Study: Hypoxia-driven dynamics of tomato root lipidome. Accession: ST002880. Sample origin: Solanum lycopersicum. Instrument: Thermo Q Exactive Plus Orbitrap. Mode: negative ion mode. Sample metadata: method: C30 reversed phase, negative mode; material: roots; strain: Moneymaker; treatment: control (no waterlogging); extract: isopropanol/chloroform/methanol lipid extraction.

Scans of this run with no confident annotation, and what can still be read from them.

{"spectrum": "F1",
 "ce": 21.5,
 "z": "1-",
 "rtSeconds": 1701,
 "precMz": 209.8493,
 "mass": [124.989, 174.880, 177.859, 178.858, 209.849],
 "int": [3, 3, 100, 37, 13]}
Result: Reads as inorganic or metal-containing ion. Confidence 0.80.

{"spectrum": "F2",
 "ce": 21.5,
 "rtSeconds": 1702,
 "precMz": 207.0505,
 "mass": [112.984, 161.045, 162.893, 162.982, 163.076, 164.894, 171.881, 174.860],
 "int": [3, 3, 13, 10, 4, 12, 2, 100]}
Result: Reads as inorganic or metal-containing ion. Confidence 0.80. The spectrum may be mixed.

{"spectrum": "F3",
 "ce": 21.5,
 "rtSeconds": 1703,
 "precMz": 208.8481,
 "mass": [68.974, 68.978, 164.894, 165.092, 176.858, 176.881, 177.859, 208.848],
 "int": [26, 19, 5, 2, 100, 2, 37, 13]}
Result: Reads as inorganic or metal-containing ion. Confidence 0.80.

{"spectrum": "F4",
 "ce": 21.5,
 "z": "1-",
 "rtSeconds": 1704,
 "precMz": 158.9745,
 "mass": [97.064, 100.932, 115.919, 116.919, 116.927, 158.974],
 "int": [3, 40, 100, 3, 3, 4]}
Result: Reads as inorganic or metal-containing ion. Confidence 0.80.

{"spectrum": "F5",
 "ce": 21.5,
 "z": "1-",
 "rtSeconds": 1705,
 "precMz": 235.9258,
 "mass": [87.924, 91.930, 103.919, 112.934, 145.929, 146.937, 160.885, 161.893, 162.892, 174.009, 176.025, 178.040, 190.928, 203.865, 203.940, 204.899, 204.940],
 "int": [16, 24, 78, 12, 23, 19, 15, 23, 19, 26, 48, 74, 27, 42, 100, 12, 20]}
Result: Reads as inorganic or metal-containing ion. Confidence 0.80.

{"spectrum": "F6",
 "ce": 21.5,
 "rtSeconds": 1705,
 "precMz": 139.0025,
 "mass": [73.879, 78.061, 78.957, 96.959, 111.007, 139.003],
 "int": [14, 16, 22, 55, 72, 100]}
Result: Tentative composition C6H3O4-.

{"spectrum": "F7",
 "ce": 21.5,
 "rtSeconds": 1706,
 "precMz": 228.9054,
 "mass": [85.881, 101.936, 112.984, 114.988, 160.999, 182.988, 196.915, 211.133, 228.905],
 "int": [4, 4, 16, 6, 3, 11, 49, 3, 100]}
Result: Reads as inorganic or metal-containing ion. Confidence 0.80.

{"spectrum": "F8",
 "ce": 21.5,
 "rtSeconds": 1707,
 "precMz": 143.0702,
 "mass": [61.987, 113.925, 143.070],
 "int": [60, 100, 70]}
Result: Reads as inorganic or metal-containing ion. This scan alone may not settle the call. Confidence 0.78. The spectrum may be mixed.

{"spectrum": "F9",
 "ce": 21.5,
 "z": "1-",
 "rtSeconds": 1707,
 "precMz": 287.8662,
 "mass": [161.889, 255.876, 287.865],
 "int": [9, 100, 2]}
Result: Reads as inorganic or metal-containing ion. This scan alone may not settle the call. Confidence 0.78.

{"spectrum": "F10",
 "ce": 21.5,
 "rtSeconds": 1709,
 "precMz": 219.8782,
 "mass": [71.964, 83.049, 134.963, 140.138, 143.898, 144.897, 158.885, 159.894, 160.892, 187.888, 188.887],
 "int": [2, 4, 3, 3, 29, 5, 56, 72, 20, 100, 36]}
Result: Reads as inorganic or metal-containing ion. Confidence 0.80.

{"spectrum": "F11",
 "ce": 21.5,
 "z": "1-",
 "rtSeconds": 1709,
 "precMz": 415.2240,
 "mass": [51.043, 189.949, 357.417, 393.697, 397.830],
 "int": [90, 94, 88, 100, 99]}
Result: Tentative composition C23H31N2O5-. This ion alone may not settle the call. Some main peaks are unassigned, so the spectrum may be mixed.

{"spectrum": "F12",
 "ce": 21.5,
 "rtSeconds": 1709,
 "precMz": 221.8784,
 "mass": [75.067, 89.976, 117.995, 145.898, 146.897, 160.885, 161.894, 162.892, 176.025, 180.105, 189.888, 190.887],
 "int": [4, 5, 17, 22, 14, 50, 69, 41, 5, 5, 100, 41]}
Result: Reads as inorganic or metal-containing ion. Confidence 0.80.

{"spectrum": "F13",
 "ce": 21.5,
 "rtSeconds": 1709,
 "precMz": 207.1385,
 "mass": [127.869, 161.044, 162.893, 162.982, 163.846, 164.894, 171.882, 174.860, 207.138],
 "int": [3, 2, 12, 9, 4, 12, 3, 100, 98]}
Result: The ion is C13H19O2-. Possibly formed in the source. The spectrum may be mixed.

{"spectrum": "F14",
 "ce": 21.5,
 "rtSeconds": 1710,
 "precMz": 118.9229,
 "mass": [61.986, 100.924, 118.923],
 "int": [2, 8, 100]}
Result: Reads as inorganic or metal-containing ion. This scan alone may not settle the call. Confidence 0.78. The spectrum may be mixed.

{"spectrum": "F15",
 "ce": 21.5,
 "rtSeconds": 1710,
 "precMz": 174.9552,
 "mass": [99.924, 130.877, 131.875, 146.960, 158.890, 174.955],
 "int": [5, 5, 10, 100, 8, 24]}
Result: Reads as inorganic or metal-containing ion. Confidence 0.80.

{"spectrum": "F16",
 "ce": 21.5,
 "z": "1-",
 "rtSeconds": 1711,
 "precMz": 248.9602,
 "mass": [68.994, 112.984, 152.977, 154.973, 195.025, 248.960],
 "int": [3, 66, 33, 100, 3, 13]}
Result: Reads as inorganic or metal-containing ion. Confidence 0.80.

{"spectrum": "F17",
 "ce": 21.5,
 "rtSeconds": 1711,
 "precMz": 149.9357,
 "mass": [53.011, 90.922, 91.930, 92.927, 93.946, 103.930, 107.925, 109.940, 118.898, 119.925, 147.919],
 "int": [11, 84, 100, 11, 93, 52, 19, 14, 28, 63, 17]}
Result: Reads as inorganic or metal-containing ion. Confidence 0.80.

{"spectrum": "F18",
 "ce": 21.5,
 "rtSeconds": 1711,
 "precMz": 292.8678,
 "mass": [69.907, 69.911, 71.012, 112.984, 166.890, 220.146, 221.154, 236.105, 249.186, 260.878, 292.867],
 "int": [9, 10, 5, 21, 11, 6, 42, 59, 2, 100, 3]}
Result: Reads as inorganic or metal-containing ion. Confidence 0.80. The spectrum may be mixed.

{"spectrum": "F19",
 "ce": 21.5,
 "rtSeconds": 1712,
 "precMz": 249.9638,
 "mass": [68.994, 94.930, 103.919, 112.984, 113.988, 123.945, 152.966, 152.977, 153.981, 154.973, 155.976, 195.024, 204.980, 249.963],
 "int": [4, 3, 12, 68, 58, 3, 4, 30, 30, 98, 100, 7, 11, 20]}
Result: Reads as inorganic or metal-containing ion. Confidence 0.80.

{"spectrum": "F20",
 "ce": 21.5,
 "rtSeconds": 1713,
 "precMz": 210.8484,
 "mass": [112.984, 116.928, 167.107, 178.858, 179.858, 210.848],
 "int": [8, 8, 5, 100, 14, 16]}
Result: Reads as inorganic or metal-containing ion. Confidence 0.80.

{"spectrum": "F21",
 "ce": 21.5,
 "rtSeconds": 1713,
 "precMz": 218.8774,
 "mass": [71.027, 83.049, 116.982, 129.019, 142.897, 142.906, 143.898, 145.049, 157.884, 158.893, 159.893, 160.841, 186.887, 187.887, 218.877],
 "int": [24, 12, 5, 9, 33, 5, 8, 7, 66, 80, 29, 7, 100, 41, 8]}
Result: Reads as inorganic or metal-containing ion. Confidence 0.80.

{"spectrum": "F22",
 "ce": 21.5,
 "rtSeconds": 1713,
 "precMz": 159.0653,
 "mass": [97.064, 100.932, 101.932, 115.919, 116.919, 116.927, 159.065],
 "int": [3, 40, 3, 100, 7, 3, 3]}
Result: Reads as inorganic or metal-containing ion. Confidence 0.80. The spectrum may be mixed.

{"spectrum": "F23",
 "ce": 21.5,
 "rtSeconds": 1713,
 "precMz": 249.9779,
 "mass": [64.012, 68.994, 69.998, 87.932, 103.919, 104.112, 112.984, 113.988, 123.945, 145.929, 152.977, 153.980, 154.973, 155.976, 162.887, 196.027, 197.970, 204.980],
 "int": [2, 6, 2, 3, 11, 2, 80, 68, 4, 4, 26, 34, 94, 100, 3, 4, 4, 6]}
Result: Reads as inorganic or metal-containing ion. Confidence 0.80. The spectrum may be mixed.

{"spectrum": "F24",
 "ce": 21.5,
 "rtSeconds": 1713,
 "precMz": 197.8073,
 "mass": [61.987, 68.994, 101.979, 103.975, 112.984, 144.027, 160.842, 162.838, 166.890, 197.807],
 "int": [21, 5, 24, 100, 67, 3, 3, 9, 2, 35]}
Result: Reads as inorganic or metal-containing ion. Confidence 0.80. The spectrum may be mixed.

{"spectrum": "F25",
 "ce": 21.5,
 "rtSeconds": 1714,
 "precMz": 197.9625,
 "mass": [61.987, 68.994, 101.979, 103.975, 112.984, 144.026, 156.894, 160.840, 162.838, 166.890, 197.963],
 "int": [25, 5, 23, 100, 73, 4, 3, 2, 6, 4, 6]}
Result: Reads as inorganic or metal-containing ion. Confidence 0.80.
